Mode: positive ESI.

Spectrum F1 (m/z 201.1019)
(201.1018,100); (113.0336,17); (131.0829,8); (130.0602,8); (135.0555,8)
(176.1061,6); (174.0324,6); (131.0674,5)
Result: Ion formula probably C12H13N2O+. This scan alone may not settle the call. Observed at 1.9 min.

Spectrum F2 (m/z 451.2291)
(451.2295,100) <C22H36NaO8+ precursor>; (396.1776,3); (434.2357,2); (135.0434,2) <C8H7O2+>; (217.1008,2) <C17H13+>
(133.1017,2) <C10H13+>; (366.1758,1); (212.2071,1); (267.9157,1); (395.1546,1)
Result: C22H36NaO8+; most likely C22H36O8 as [M+Na]+. No structure assigned. Another ion of the same compound would help confirm this. Estimated probability 0.85. Observed at 1.8 min.

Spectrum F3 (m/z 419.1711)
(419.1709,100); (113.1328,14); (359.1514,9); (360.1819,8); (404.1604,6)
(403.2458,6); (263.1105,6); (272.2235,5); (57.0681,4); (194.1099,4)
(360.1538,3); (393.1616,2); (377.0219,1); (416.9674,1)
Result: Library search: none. No formula scored well. Losses from the precursor: C2H4O2 to 359.1514. Small ions: 113.1328 C8H17+, 57.0681 C4H9+. Observed at 1.7 min.

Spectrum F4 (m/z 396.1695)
(182.0492,100); (194.0503,16); (183.0499,11); (134.0439,9) <C4H8NO4+>; (250.1122,8) <C11H16N5S+>
(69.0688,6) <C5H9+>; (195.0519,5); (165.0207,5) <C5H9O4S+>; (71.0137,4) <C3H3O2+>
Result: Ion formula probably C17H26N5O4S+. This scan alone may not settle the call. Estimated probability 0.70. Observed at 1.8 min.

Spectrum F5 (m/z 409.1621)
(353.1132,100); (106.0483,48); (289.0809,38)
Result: Ion formula probably C22H26NaO6+. This scan alone may not settle the call. Observed at 2.0 min.

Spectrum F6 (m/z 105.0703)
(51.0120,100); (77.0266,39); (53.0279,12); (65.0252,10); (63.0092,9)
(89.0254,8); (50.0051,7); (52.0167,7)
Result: Ion formula probably C8H9+. Much of the strong signal is not assigned to this ion. Observed at 2.0 min.

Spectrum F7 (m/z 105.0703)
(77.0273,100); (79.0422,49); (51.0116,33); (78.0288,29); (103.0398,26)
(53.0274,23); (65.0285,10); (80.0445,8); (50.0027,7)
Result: Ion formula probably C8H9+. This scan alone may not settle the call. Much of the strong signal is not assigned to this ion. Observed at 2.0 min.

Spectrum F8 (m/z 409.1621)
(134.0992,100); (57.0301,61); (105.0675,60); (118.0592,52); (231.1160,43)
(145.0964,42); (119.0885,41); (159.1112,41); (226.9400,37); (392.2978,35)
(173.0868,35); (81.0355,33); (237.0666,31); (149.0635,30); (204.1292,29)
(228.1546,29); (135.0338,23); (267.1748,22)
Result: Ion formula probably C22H26NaO6+. This scan alone may not settle the call. Much of the strong signal is not assigned to this ion. Observed at 1.9 min.

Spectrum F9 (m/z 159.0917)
(81.0442,100) <C4H5N2+>; (159.0921,14) <C10H11N2+ precursor>; (91.0530,13) <C7H7+>; (103.0524,7) <C8H7+>; (54.0316,5)
(116.0445,4)
Result: Tentatively 5-benzyl-1H-imidazole, c1ccc(Cc2cnc[nH]2)cc1 (C10H10N2, [M+H]+). Estimated probability 0.58. Observed at 1.8 min.
Possible structures for C10H10N2 [M+H]+ (probability): 58% 5-benzyl-1H-imidazole, c1ccc(Cc2cnc[nH]2)cc1; 42% other

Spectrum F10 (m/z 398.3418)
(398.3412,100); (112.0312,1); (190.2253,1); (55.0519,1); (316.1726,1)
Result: Composition C27H44NO+; not identified further. This scan alone may not settle the call. Observed at 1.9 min.

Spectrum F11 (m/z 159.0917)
(81.0442,100) <C4H5N2+>; (54.0333,98) <C3H4N+>; (91.0537,57) <C7H7+>; (65.0387,46) <C5H5+>; (82.0481,33)
(77.0371,25) <C6H5+>; (130.0616,22); (58.0618,17); (52.0168,15) <C3H2N+>; (118.0626,15)
(129.0641,14); (59.0655,13); (127.0488,12); (63.0241,11) <C5H3+>; (104.0583,11)
(56.0572,11); (79.0396,8); (79.0560,7)
Result: Tentatively 5-benzyl-1H-imidazole, c1ccc(Cc2cnc[nH]2)cc1 (C10H10N2, [M+H]+). This scan alone may not settle the call. Estimated probability 0.59. Observed at 1.8 min.
Possible structures for C10H10N2 [M+H]+ (probability): 59% 5-benzyl-1H-imidazole, c1ccc(Cc2cnc[nH]2)cc1; 41% other

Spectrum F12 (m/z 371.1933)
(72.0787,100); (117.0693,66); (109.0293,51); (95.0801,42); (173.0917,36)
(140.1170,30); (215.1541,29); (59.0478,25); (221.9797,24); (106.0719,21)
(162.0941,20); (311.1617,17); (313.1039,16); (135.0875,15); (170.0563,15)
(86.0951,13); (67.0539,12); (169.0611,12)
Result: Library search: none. No formula scored well. Small ions: 86.0951 C5H12N+, 59.0478 C3H7O+. Observed at 1.7 min.

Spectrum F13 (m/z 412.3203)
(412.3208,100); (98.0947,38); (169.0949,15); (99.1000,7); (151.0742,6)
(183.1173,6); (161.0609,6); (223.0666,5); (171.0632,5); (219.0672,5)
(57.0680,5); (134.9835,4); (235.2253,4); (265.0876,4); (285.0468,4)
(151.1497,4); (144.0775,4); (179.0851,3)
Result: Ion formula probably C27H42NO2+. Observed at 1.7 min.

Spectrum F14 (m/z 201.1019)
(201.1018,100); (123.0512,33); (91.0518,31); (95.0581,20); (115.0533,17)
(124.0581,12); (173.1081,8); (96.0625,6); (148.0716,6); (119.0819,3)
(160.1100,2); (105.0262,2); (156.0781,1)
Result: Composition C12H13N2O+; not identified further. This scan alone may not settle the call. Observed at 1.8 min.

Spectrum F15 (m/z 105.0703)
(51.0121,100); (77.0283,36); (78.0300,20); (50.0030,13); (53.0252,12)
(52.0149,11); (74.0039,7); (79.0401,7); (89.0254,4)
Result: Ion formula probably C8H9+. This scan alone may not settle the call. Much of the strong signal is not assigned to this ion. Observed at 2.0 min.

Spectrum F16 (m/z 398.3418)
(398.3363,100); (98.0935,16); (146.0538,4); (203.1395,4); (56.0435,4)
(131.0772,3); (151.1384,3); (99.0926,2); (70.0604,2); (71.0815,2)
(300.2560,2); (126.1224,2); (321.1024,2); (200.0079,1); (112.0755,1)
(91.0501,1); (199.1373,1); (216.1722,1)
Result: Ion formula probably C27H44NO+. Observed at 2.0 min.

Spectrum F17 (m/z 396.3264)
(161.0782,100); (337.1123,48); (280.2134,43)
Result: Composition C27H42NO+; not identified further. This scan alone may not settle the call. Observed at 1.9 min.

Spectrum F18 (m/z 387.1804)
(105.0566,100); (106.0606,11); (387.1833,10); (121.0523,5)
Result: Ion formula probably C22H27O6+. This scan alone may not settle the call. Much of the strong signal is not assigned to this ion. Observed at 2.0 min.

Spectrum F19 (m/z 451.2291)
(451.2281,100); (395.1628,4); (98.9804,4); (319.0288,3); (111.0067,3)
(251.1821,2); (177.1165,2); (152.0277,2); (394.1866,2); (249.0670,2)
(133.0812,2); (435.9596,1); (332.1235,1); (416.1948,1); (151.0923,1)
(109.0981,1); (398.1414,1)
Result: Composition C22H36NaO8+; not identified further. Another ion of the same compound would help confirm this. Observed at 1.8 min.

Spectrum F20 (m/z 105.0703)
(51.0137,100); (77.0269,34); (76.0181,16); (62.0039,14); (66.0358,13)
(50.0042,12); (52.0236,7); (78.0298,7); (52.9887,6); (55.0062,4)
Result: Ion formula probably C8H9+. This scan alone may not settle the call. Much of the strong signal is not assigned to this ion. Observed at 2.0 min.

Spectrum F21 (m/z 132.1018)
(58.0644,100) <C3H8N+>; (65.0373,33) <C5H5+>; (91.0525,33); (59.0707,23); (77.0382,17)
(117.0557,17); (60.0798,14) <C3H10N+>; (79.0514,12); (89.0386,11); (115.0517,11)
(51.0239,10) <C4H3+>; (90.0448,10); (92.0610,9); (63.0224,8) <C5H3+>; (71.0735,7)
(62.0137,6); (78.0377,6); (103.0516,5)
Result: C6H14NO2+; most likely C6H13NO2 as [M+H]+. No structure assigned. This scan alone may not settle the call. Estimated probability 0.75. Observed at 1.7 min.

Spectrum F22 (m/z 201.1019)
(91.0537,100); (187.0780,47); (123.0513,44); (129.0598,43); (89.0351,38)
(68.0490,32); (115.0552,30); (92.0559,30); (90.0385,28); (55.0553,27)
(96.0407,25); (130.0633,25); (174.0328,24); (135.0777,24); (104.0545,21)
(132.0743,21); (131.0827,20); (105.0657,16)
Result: Ion formula probably C12H13N2O+. Much of the strong signal is not assigned to this ion. Observed at 1.9 min.

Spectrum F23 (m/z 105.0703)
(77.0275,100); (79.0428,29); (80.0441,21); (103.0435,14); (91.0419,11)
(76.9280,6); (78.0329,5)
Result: Ion formula probably C8H9+. This scan alone may not settle the call. Observed at 2.0 min.

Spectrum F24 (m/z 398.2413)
(398.2406,100) <C21H33N3NaO3+ precursor>; (98.0980,33); (382.2050,24) <C20H29N3NaO3+>; (159.0589,14); (95.0836,12)
(119.0828,10); (108.0392,7); (186.0772,7)
Result: Ion formula probably C21H33N3NaO3+. Another ion of the same compound would help confirm this. Estimated probability 0.69. Observed at 2.1 min.

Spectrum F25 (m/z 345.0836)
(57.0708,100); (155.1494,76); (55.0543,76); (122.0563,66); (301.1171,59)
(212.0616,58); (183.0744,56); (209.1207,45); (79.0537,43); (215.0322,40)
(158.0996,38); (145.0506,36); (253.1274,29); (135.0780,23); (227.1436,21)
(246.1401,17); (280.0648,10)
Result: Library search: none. No formula scored well. Small ions: 57.0708 C4H9+, 55.0543 C4H7+. Observed at 1.8 min.

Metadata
Species: Antarctic bacteria
Instrument: Agilent QTOF
Preparation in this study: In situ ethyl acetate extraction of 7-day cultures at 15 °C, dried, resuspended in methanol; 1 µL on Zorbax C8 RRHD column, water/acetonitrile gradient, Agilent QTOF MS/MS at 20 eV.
Treatment: sodium nitroprusside (SNP)
Medium: M1
Project: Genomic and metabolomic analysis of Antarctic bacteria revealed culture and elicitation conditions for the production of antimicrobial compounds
